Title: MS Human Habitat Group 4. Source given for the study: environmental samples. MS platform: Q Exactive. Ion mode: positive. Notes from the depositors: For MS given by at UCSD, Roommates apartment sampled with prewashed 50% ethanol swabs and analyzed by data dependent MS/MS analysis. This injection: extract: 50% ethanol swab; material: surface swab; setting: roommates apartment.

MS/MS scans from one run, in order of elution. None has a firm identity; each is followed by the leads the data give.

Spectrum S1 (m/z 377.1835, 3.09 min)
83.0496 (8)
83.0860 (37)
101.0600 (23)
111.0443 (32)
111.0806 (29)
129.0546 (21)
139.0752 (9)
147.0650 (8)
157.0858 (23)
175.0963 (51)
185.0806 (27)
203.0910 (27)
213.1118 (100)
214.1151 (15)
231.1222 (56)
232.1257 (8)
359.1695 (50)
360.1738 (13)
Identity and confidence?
By mass alone: 129.0546 C6H9O3+, 111.0806 C7H11O+, 111.0443 C6H7O2+, 101.0600 C5H9O2+, 83.0860 C6H11+, 83.0496 C5H7O+. Tentative formulas, best first: C16H30N2O6P+ (score 0.08, explains 85%). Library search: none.

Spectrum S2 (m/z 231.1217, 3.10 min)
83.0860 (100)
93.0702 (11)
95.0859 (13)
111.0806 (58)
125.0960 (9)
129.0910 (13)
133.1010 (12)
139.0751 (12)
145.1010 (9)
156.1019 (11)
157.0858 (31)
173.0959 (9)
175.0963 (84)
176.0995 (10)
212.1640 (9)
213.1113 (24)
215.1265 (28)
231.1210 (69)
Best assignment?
Mass differences fit H2O to 213.1113. By mass alone: 156.1019 C8H14NO2+, 145.1010 C11H13+, 129.0910 C7H13O2+, 111.0806 C7H11O+, 95.0859 C7H11+, 93.0702 C7H9+, 83.0860 C6H11+. Formula: undetermined. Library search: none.

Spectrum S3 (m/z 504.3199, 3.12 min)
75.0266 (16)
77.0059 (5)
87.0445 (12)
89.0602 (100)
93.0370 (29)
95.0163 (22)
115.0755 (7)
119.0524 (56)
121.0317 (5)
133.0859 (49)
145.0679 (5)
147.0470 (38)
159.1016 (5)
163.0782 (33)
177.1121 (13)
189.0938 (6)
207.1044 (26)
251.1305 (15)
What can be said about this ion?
By mass alone: 159.1016 C8H15O3+, 115.0755 C6H11O2+, 89.0602 C4H9O2+, 87.0445 C4H7O2+. Formula: undetermined. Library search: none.

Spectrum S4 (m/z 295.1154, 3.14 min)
81.0704 (23) [C6H9+]
93.0703 (23) [C7H9+]
95.0858 (24) [C7H11+]
107.0857 (25) [C8H11+ (loss of C5H9NaO6)]
109.0650 (31) [C7H9O+ (loss of C6H11NaO5)]
111.0806 (25) [C7H11O+ (loss of C6H9NaO5)]
125.0597 (30) [C7H9O2+ (loss of C6H11NaO4)]
127.1117 (30) [C8H15O+ (loss of C5H5NaO5)]
131.0491 (29) [C9H7O+ (loss of C4H13NaO5)]
149.0573 (41) [C7H10NaO2+ (loss of C6H10O4)]
161.0959 (23) [C11H13O+ (loss of C2H7NaO5)]
169.0469 (95) [C6H10NaO4+ (loss of C7H10O2)]
209.1169 (59) [C12H17O3+ (loss of CH3NaO3)]
211.0751 (100)
225.0905 (43)
237.0907 (33)
279.1369 (85)
295.1150 (70) [C13H20NaO6+ precursor]
Which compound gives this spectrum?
Ion formula probably C13H20NaO6+. This ion alone may not settle the call. Estimated probability 0.84.

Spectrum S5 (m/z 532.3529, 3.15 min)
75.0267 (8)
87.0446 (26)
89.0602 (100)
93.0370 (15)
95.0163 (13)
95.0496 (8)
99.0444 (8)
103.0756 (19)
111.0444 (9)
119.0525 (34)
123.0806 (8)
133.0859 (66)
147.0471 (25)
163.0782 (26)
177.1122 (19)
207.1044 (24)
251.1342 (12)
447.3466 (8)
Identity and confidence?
By mass alone: 111.0444 C6H7O2+, 103.0756 C5H11O2+, 99.0444 C5H7O2+, 95.0496 C6H7O+, 89.0602 C4H9O2+, 87.0446 C4H7O2+. Formula: undetermined. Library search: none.

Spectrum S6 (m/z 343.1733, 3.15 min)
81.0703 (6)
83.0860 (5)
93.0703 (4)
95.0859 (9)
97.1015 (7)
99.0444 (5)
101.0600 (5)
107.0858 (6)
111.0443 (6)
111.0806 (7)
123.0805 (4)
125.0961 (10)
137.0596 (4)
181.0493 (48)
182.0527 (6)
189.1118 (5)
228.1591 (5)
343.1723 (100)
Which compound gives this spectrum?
By mass alone: 111.0806 C7H11O+, 111.0443 C6H7O2+, 107.0858 C8H11+, 101.0600 C5H9O2+, 99.0444 C5H7O2+, 97.1015 C7H13+, 95.0859 C7H11+, 93.0703 C7H9+, 83.0860 C6H11+, 81.0703 C6H9+. Tentative formulas, best first: C17H27O7+ (score 0.21, explains 91%). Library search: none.

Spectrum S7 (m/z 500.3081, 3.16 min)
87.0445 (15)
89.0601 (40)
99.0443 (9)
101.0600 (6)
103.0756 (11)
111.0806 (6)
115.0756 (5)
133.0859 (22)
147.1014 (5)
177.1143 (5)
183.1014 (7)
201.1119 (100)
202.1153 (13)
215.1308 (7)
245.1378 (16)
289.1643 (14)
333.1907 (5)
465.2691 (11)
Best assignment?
By mass alone: 115.0756 C6H11O2+, 111.0806 C7H11O+, 103.0756 C5H11O2+, 101.0600 C5H9O2+, 99.0443 C5H7O2+, 89.0601 C4H9O2+, 87.0445 C4H7O2+. Tentative formulas, best first: C22H46NO11+ (score 0.10, explains 80%). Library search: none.

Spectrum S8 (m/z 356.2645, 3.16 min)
83.0860 (4) [C6H11+]
89.0601 (100) [C4H9O2+]
90.0634 (6)
95.0859 (2)
101.0964 (15) [C6H13O+]
111.0806 (2)
117.0911 (3)
133.0858 (44)
134.0891 (3)
145.1221 (26) [C8H17O2+]
146.1255 (2)
177.1119 (13) [C8H17O4+ (loss of C8H21NO3)]
189.1482 (9) [C10H21O3+ (loss of C6H17NO4)]
254.2110 (15) [C15H28NO2+ (loss of CH10O5)]
283.1745 (7) [C12H27O7+ (loss of C4H11N)]
285.1298 (4)
339.2371 (32) [C16H35O7+ (loss of NH3)]
340.2408 (8)
What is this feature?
Tentatively CCCCOCCOCCOCCOCCOCCOCCO (C16H34O7, [M+NH4]+). Likely class: Organooxygen compounds. Estimated probability 0.69.
Candidates for C16H34O7 [M+NH4]+, with the chance of each: 0.69 CCCCOCCOCCOCCOCCOCCOCCO | 0.03 CC(C)COCCOCCOCCOCCOCCOCCO | 0.28 none of these

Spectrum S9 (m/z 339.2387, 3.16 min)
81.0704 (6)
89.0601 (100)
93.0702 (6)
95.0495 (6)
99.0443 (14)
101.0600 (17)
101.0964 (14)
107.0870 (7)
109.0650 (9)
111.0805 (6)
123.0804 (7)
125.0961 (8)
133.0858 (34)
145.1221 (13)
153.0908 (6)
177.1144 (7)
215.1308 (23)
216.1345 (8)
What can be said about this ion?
By mass alone: 111.0805 C7H11O+, 109.0650 C7H9O+, 101.0964 C6H13O+, 101.0600 C5H9O2+, 99.0443 C5H7O2+, 95.0495 C6H7O+, 93.0702 C7H9+, 89.0601 C4H9O2+, 81.0704 C6H9+. Tentative formulas, best first: C16H35O7+ (score 0.12, explains 81%). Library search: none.

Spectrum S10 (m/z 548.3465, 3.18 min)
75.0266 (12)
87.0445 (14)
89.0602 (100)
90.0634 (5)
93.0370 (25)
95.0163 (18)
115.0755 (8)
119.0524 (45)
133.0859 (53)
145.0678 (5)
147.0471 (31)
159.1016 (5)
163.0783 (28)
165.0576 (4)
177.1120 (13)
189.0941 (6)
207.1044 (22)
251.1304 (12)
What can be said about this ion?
By mass alone: 159.1016 C8H15O3+, 115.0755 C6H11O2+, 89.0602 C4H9O2+, 87.0445 C4H7O2+. Formula: undetermined. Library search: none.

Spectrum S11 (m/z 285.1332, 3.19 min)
81.0704 (20) [C6H9+]
83.0496 (53) [C5H7O+]
93.0703 (16) [C7H9+ (loss of C7H12O6)]
95.0859 (21) [C7H11+ (loss of C7H10O6)]
97.0651 (20) [C6H9O+ (loss of C8H12O5)]
99.0444 (18) [C5H7O2+ (loss of C9H14O4)]
101.0600 (97) [C5H9O2+ (loss of C9H12O4)]
107.0857 (15) [C8H11+ (loss of C6H10O6)]
109.1014 (15) [C8H13+ (loss of C6H8O6)]
111.0443 (100) [C6H7O2+ (loss of C8H14O4)]
111.0806 (15) [C7H11O+ (loss of C7H10O5)]
121.1013 (13) [C9H13+ (loss of C5H8O6)]
123.0805 (16)
129.0546 (74) [C6H9O3+ (loss of C8H12O3)]
141.0907 (14) [C8H13O2+ (loss of C6H8O4)]
147.0650 (29) [C6H11O4+ (loss of C8H10O2)]
185.0806 (14) [C9H13O4+ (loss of C5H8O2)]
285.1332 (69) [C14H21O6+ precursor]
Annotation?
Ion C14H21O6+, likely [M+H]+ of C14H20O6; structure open. Estimated probability 0.77.
Candidates for C14H20O6 [M+H]+, with the chance of each: 0.29 Clonostachydiol, CC1CCC(O)C=CC(=O)OC(C)C(O)C=CC(=O)O1 | 0.13 CC1CCC(O)C=CC(=O)OC(C)C(=O)CCC(=O)O1 | 0.58 none of these

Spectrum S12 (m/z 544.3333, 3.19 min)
83.0861 (7) [C6H11+]
87.0446 (10) [C4H7O2+]
89.0602 (32) [C4H9O2+]
99.0444 (6) [C5H7O2+]
103.0757 (7) [C5H11O2+]
111.0806 (4) [C7H11O+]
125.0963 (3)
133.0859 (19)
147.1017 (3)
177.1124 (5) [C8H17O4+]
183.1015 (7) [C10H15O3+]
201.1119 (100) [C10H17O4+]
202.1154 (12)
215.1272 (6) [C11H19O4+]
245.1380 (17) [C12H21O5+]
289.1642 (15) [C14H25O6+]
333.1907 (5)
509.2961 (8) [C24H45O11+ (loss of H2O + NH3)]
Best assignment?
Tentatively O=C(CCCCCCC(=O)OCCOCCOCCOCCO)OCCOCCOCCOCCO (C24H46O12, [M+NH4]+). Estimated probability 0.60.
Candidates for C24H46O12 [M+NH4]+, with the chance of each: 0.60 O=C(CCCCCCC(=O)OCCOCCOCCOCCO)OCCOCCOCCOCCO | 0.40 none of these

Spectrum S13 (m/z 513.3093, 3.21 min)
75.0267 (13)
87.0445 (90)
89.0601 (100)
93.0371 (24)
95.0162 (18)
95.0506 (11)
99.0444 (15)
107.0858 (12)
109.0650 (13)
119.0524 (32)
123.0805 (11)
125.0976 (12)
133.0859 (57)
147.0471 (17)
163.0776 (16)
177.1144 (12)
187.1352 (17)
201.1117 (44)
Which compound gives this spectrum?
By mass alone: 109.0650 C7H9O+, 107.0858 C8H11+, 99.0444 C5H7O2+, 89.0601 C4H9O2+, 87.0445 C4H7O2+. Formula: undetermined. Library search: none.

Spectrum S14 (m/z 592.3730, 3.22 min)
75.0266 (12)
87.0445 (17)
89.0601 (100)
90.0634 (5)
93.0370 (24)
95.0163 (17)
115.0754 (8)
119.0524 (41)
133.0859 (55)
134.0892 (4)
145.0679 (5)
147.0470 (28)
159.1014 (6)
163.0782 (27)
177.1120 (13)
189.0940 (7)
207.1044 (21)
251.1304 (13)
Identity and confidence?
By mass alone: 115.0754 C6H11O2+, 89.0601 C4H9O2+, 87.0445 C4H7O2+. Formula: undetermined. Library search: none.

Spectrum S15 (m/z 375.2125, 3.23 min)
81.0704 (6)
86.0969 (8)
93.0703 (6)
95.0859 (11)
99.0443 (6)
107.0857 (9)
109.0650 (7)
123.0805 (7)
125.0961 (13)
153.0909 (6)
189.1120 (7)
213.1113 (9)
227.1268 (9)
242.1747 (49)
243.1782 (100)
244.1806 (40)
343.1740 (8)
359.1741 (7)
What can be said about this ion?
By mass alone: 109.0650 C7H9O+, 107.0857 C8H11+, 99.0443 C5H7O2+, 95.0859 C7H11+, 93.0703 C7H9+, 86.0969 C5H12N+, 81.0704 C6H9+. Formula: undetermined. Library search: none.

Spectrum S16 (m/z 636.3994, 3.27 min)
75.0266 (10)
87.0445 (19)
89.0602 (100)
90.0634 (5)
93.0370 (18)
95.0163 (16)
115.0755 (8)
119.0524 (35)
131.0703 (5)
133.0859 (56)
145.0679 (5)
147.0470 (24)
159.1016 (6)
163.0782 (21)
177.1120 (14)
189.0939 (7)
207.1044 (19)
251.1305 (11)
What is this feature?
By mass alone: 159.1016 C8H15O3+, 115.0755 C6H11O2+, 89.0602 C4H9O2+, 87.0445 C4H7O2+. Formula: undetermined. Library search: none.

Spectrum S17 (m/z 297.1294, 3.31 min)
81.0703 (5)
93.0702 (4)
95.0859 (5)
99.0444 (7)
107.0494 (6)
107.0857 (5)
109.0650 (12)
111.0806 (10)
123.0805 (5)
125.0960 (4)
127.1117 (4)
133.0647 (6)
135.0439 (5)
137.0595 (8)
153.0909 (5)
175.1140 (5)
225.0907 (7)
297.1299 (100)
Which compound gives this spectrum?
By mass alone: 127.1117 C8H15O+, 111.0806 C7H11O+, 109.0650 C7H9O+, 107.0857 C8H11+, 107.0494 C7H7O+, 99.0444 C5H7O2+, 95.0859 C7H11+, 93.0702 C7H9+, 81.0703 C6H9+. Tentative formulas, best first: C10H21N2O8+ (score 0.13, explains 82%). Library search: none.

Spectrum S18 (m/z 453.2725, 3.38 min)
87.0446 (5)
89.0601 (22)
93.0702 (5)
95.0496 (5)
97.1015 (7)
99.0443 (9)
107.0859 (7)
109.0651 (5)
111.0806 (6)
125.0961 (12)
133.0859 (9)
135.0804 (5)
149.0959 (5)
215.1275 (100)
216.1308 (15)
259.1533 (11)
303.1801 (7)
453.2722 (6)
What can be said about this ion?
By mass alone: 135.0804 C9H11O+, 111.0806 C7H11O+, 109.0651 C7H9O+, 107.0859 C8H11+, 99.0443 C5H7O2+, 97.1015 C7H13+, 95.0496 C6H7O+, 93.0702 C7H9+, 89.0601 C4H9O2+, 87.0446 C4H7O2+. Formula: undetermined. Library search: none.

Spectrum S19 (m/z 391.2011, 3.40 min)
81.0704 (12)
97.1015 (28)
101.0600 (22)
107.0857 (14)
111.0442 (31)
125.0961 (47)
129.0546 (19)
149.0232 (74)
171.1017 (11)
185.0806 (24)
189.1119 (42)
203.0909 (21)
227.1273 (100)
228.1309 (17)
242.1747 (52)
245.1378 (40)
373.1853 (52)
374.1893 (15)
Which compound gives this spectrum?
By mass alone: 171.1017 C9H15O3+, 129.0546 C6H9O3+, 111.0442 C6H7O2+, 107.0857 C8H11+, 101.0600 C5H9O2+, 97.1015 C7H13+, 81.0704 C6H9+. Formula: undetermined. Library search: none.

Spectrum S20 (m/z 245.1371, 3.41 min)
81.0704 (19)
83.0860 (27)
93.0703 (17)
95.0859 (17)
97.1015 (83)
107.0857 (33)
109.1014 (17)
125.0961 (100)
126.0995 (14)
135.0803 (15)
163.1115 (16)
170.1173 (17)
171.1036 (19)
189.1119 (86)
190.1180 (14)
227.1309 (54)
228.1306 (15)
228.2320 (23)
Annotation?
By mass alone: 109.1014 C8H13+, 107.0857 C8H11+, 97.1015 C7H13+, 95.0859 C7H11+, 93.0703 C7H9+, 83.0860 C6H11+, 81.0704 C6H9+. Formula: undetermined. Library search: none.

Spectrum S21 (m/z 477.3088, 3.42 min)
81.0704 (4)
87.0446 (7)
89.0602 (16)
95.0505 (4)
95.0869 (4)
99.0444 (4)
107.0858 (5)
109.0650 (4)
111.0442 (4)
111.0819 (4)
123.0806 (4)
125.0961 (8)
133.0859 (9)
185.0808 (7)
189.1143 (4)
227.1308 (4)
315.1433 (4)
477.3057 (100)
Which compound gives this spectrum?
By mass alone: 111.0442 C6H7O2+, 109.0650 C7H9O+, 107.0858 C8H11+, 99.0444 C5H7O2+, 89.0602 C4H9O2+, 87.0446 C4H7O2+, 81.0704 C6H9+. Formula: undetermined. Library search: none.

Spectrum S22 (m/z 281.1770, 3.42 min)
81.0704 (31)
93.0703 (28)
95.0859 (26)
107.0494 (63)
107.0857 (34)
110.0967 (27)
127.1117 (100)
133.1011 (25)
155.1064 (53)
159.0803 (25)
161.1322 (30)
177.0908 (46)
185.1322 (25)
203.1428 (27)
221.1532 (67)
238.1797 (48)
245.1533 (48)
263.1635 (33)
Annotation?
By mass alone: 161.1322 C12H17+, 110.0967 C7H12N+, 107.0857 C8H11+, 95.0859 C7H11+, 93.0703 C7H9+, 81.0704 C6H9+. Formula: undetermined. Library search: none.

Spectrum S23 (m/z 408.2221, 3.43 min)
97.1015 (16) [C7H13+]
99.0444 (12) [C5H7O2+]
101.0600 (18) [C5H9O2+]
107.0858 (14) [C8H11+]
111.0443 (33) [C6H7O2+]
125.0961 (34)
129.0546 (24) [C6H9O3+]
155.0701 (12) [C8H11O3+]
173.0808 (39) [C8H13O4+]
185.0807 (25) [C9H13O4+]
189.1120 (32) [C9H17O4+]
201.1116 (13) [C10H17O4+]
203.0910 (19) [C9H15O5+]
227.1274 (100) [C12H19O4+ (loss of C6H15NO5)]
228.1308 (16)
245.1379 (50) [C12H21O5+ (loss of C6H13NO4)]
373.1853 (96) [C18H29O8+ (loss of H2O + NH3)]
374.1889 (26)
Annotation?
Ion formula probably C18H34NO9+.

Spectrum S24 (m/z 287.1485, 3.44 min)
81.0704 (9) [C6H9+]
83.0496 (17) [C5H7O+]
85.0653 (49) [C5H9O+]
95.0859 (10) [C7H11+ (loss of C7H12O6)]
100.0760 (100)
101.0600 (50) [C5H9O2+ (loss of C9H14O4)]
107.0858 (9) [C8H11+ (loss of C6H12O6)]
111.0443 (58) [C6H7O2+ (loss of C8H16O4)]
118.0864 (34)
125.0961 (12)
129.0546 (42) [C6H9O3+ (loss of C8H14O3)]
147.0650 (19) [C6H11O4+ (loss of C8H12O2)]
189.1119 (11) [C9H17O4+ (loss of C5H6O2)]
207.1376 (10) [C13H19O2+ (loss of CH4O4)]
225.1476 (9)
231.1585 (11) [C12H23O4+ (loss of C2O2)]
270.1697 (32)
287.1485 (42) [C14H23O6+ precursor]
Which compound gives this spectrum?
Ion formula probably C14H23O6+. Estimated probability 0.60.

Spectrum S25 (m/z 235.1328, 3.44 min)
79.0548 (28) [C6H7+ (loss of C8H12O3)]
81.0704 (36) [C6H9+ (loss of C8H10O3)]
93.0703 (51) [C7H9+ (loss of C7H10O3)]
95.0495 (27) [C6H7O+ (loss of C8H12O2)]
95.0859 (29) [C7H11+ (loss of C7H8O3)]
105.0702 (42) [C8H9+ (loss of C6H10O3)]
107.0858 (54) [C8H11+ (loss of C6H8O3)]
109.0650 (32) [C7H9O+ (loss of C7H10O2)]
119.0857 (28) [C9H11+ (loss of C5H8O3)]
123.0442 (30) [C7H7O2+ (loss of C7H12O)]
133.1011 (27)
147.1167 (33) [C11H15+ (loss of C3H4O3)]
159.1167 (34) [C12H15+ (loss of C2H4O3)]
163.0752 (95) [C10H11O2+ (loss of C4H8O)]
171.1166 (100) [C13H15+ (loss of CH2O2 + H2O)]
189.1272 (45) [C13H17O+ (loss of CH2O2)]
217.1221 (83) [C14H17O2+ (loss of H2O)]
235.1320 (95) [C14H19O3+ precursor]
Identity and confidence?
Ion C14H19O3+, likely [M+H]+ of C14H18O3; structure open. Estimated probability 0.84.
